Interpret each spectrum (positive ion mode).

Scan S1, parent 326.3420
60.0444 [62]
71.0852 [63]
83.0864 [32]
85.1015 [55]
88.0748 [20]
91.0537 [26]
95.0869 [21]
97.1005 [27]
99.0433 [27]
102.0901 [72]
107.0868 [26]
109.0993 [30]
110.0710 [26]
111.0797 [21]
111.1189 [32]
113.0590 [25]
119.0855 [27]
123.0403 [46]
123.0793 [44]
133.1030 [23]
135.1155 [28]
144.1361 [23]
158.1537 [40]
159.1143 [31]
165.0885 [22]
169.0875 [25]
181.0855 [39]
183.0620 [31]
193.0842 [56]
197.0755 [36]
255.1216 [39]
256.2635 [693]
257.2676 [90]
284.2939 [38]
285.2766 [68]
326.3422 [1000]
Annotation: Main product ions: 256.2635 C16H34NO+, 102.0901 C5H12NO+, 71.0852 C5H11+. [M+H]+ of C21H43NO; probably amylamine-C16:0, CCCCCCCCCCCCCCCC(=O)NCCCCC or a near isomer. Class: Fatty Acyls. Confidence 0.85. RT 9.0 min.
Structure candidates for C21H43NO [M+H]+, most likely first: 0.16 amylamine-C16:0, CCCCCCCCCCCCCCCC(=O)NCCCCC; 0.07 CCCCCCCCCCCCCCCC(=O)NCC(C)CC (in silico); 0.77 something else

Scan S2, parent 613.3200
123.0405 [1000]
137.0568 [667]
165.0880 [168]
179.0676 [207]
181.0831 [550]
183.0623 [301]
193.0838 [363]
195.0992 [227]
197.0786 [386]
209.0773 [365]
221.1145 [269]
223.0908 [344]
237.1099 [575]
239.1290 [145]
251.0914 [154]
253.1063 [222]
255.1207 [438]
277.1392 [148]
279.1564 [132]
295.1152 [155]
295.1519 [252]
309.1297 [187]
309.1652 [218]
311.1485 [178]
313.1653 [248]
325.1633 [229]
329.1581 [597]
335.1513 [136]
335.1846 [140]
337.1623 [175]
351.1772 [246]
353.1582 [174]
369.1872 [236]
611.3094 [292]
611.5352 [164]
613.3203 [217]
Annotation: Formula candidates: C29H50NaO12+ (score 0.09, explains 91%). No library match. RT 11.3 min.

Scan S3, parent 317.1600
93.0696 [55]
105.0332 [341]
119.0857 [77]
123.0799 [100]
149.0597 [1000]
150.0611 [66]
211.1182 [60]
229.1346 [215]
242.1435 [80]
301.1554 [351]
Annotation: Small ions: 119.0857 C9H11+, 93.0696 C7H9+. Formula: undetermined. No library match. RT 4.4 min.

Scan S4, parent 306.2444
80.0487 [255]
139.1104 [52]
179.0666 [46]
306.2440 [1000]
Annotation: The ion is C19H32NO2+. A better scan would help confirm this. Confidence 0.96. RT 4.7 min.

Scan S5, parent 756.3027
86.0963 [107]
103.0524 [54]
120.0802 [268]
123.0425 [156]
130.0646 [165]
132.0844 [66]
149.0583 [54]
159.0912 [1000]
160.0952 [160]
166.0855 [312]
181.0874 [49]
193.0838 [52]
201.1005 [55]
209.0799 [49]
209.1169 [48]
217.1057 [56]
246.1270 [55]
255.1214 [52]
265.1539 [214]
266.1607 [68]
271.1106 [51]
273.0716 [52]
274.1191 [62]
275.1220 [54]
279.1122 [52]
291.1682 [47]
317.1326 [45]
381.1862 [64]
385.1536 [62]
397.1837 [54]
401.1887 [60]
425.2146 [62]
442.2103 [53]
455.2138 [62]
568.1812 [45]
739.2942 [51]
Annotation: Small ions: 159.0912 C10H11N2+, 130.0646 C9H8N+, 120.0802 C8H10N+, 86.0963 C5H12N+. Often a marker: 159.0912 (tryptophan immonium), 130.0646 (indole methylene), 120.0802 (phenylalanine immonium); isomers are possible. Formula: undetermined. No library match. RT 5.0 min.

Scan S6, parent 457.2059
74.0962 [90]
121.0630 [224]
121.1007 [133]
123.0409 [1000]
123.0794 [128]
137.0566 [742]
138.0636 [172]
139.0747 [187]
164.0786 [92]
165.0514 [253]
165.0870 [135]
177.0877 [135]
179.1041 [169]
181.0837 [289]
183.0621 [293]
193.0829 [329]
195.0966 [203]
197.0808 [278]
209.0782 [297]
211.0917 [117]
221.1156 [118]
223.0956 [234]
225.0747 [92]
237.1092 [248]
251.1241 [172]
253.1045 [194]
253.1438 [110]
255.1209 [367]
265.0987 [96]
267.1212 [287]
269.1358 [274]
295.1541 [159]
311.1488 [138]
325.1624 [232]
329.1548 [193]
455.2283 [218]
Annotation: Neutral losses: C5H8O4 to 325.1624, C6H10O4 to 311.1488. Main product ions: 193.0829 C9H14NaO3+, 137.0566 C6H10NaO2+, 123.0409 C5H8NaO2+. Likely formula C20H34O10 ([M+Na]+, ion C20H34NaO10+). Confidence 0.82. RT 11.0 min.

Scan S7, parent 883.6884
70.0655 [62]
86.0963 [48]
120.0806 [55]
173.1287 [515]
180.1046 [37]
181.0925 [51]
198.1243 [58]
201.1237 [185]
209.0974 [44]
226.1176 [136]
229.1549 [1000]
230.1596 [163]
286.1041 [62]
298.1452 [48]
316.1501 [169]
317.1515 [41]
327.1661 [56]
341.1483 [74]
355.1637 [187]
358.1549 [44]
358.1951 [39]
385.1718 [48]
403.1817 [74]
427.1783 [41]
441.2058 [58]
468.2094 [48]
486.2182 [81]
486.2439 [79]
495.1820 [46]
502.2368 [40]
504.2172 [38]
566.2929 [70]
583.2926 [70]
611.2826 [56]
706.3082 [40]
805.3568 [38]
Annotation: Small ions: 120.0806 C8H10N+, 70.0655 C4H8N+. Formula: undetermined. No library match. RT 4.3 min.

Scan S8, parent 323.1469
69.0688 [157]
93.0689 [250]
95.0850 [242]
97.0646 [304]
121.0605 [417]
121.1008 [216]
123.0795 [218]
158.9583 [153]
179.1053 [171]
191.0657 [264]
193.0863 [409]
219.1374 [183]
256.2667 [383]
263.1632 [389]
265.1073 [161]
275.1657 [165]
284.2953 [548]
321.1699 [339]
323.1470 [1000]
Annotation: Tentative composition C15H24NaO6+. A better scan would help confirm this. RT 9.1 min.

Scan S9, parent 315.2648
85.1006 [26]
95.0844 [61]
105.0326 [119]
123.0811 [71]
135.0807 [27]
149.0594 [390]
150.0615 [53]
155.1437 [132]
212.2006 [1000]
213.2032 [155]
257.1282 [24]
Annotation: Main product ions: 212.2006 C13H26NO+, 149.0594 C9H9O2+, 105.0326 C7H5O+, 95.0844 C7H11+. Tentatively 2-[3-(decanoylamino)propyl-dimethylazaniumyl]acetate, CCCCCCCCCC(=O)NCCC[N+](C)(C)CC(=O)[O-] (C17H34N2O3, [M+H]+). Confidence 0.50. RT 4.5 min.
Structure candidates for C17H34N2O3 [M+H]+, most likely first: 0.50 2-[3-(decanoylamino)propyl-dimethylazaniumyl]acetate, CCCCCCCCCC(=O)NCCC[N+](C)(C)CC(=O)[O-]; 0.50 something else

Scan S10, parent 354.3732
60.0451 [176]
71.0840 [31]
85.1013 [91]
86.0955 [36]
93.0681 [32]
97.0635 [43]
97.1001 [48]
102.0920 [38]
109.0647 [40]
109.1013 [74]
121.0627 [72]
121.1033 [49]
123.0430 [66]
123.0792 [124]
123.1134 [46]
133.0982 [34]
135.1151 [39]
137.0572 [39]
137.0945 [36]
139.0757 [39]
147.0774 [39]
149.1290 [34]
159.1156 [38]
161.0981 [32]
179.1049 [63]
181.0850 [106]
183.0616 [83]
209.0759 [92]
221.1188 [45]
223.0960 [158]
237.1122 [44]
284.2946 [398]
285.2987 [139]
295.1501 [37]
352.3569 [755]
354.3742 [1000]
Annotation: Fragment formulas: 284.2946 C18H38NO+, 109.1013 C8H13+, 85.1013 C6H13+, 60.0451 C2H6NO+. Tentative composition C23H48NO+. RT 9.8 min.

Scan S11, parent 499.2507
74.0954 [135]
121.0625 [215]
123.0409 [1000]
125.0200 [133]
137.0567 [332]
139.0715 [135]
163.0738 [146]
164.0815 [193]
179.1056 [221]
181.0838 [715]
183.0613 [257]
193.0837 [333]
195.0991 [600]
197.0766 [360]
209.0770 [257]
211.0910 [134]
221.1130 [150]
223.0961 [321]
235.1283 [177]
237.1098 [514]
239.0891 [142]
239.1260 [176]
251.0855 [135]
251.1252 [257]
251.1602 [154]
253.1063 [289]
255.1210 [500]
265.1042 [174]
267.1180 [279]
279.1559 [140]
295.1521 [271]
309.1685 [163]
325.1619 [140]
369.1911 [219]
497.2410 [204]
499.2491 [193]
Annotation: Small ions: 74.0954 C4H12N+. Formula: undetermined. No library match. RT 12.0 min.

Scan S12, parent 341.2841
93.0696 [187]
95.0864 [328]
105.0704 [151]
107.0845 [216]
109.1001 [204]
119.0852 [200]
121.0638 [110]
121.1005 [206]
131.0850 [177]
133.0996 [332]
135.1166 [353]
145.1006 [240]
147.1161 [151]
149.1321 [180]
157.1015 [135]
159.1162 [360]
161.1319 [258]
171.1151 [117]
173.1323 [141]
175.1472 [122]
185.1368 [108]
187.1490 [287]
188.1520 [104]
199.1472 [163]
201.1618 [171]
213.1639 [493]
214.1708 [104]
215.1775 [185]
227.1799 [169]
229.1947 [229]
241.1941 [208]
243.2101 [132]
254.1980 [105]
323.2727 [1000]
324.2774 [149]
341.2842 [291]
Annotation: Neutral losses: H2O to 323.2727. Peaks explained: 323.2727 C24H35+, 213.1639 C16H21+, 159.1162 C12H15+, 135.1166 C10H15+. Likely formula C24H40O3 ([M+H-2H2O]+, ion C24H37O+). Class: Steroids and steroid derivatives. Confidence 0.78. RT 6.9 min.
Structure candidates, most likely first: 0.06 CC(CCC=O)C1CCC2C3C(O)CC4CCCCC4(C)C3CC(O)C12C as [M+H-2H2O]+; 0.05 CC(CCC=O)C1CCC2C3CCC4CC(=O)CCC4(C)C3CCC12C as [M+H-H2O]+; 0.04 Lithocholic acid, CC(CCC(=O)O)C1CCC2C3CCC4CC(O)CCC4(C)C3CCC12C as [M+H-2H2O]+; 0.03 CC(CCC=O)C1CCC2C3CC(O)C4CC(O)CCC4(C)C3CCC12C as [M+H-2H2O]+; 0.82 something else

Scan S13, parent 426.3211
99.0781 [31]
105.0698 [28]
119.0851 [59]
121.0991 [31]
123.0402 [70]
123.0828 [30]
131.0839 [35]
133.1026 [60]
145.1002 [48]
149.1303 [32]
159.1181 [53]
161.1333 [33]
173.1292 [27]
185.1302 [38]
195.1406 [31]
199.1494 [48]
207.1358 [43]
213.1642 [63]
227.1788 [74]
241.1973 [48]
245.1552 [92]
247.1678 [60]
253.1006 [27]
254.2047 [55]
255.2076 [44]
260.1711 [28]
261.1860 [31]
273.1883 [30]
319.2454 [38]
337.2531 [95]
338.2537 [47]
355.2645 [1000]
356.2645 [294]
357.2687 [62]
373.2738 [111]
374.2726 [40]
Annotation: The ion is C24H44NO5+. A better scan would help confirm this. RT 5.2 min.

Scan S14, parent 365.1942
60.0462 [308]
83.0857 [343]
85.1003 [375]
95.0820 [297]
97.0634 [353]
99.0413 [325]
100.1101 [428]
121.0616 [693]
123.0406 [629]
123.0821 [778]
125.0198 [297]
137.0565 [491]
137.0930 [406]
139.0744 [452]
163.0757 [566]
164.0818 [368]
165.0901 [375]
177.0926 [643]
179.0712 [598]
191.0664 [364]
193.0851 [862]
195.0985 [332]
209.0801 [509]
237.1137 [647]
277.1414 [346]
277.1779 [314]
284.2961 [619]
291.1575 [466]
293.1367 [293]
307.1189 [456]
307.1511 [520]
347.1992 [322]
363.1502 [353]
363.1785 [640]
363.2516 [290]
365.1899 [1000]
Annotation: Tentative composition C18H30NaO6+. This spectrum alone may not be enough to confirm it. Confidence 0.58. RT 10.0 min.

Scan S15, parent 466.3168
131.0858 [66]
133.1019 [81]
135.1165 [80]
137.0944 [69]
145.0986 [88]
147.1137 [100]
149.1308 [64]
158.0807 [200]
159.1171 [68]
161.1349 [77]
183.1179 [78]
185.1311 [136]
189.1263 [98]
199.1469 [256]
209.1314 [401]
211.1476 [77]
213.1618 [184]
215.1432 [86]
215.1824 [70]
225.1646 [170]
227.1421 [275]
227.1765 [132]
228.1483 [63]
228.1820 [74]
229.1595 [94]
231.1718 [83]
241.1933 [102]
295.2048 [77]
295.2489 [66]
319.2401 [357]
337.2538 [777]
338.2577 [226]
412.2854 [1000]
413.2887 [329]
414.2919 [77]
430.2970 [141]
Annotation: Neutral losses: 3 H2O to 412.2854. Main product ions: 412.2854 C26H38NO3+, 319.2401 C24H31+, 227.1421 C16H19O+, 209.1314 C16H17+. [M+H]+ of C26H43NO6, probably glycocholic acid, CC(CCC(=O)NCC(=O)O)C1CCC2C3C(O)CC4CC(O)CCC4(C)C3CC(O)C12C. Class: Steroids and steroid derivatives. Confidence 0.87. RT 4.8 min.
Structure candidates for C26H43NO6 [M+H]+, most likely first: 0.87 glycocholic acid, CC(CCC(=O)NCC(=O)O)C1CCC2C3C(O)CC4CC(O)CCC4(C)C3CC(O)C12C; 0.13 something else

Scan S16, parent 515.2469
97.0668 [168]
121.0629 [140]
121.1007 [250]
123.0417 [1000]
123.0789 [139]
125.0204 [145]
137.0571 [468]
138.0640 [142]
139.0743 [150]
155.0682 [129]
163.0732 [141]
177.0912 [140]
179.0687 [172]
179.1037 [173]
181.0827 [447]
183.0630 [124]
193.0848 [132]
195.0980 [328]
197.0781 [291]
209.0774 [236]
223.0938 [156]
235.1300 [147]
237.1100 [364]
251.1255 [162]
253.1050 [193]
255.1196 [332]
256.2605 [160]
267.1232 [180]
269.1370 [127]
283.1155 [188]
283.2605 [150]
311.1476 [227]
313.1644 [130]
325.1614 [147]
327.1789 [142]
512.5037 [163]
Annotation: Tentative composition C21H35N6O9+. This spectrum alone may not be enough to confirm it. Confidence 0.64. RT 9.9 min.

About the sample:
Organism or sample type: Homo sapiens
Mass spectrometer: maXis
Study design: Human fecal samples were collected at baseline and after ketone supplementation added to a ketogenic diet. The untargeted metabolomics design compares the same participants before and after supplementation.
Preparation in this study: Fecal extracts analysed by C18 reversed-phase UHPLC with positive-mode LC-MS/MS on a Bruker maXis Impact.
Treatment: baseline before ketone supplementation
Material: feces
Method: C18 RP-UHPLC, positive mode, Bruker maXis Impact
Time: baseline
Study: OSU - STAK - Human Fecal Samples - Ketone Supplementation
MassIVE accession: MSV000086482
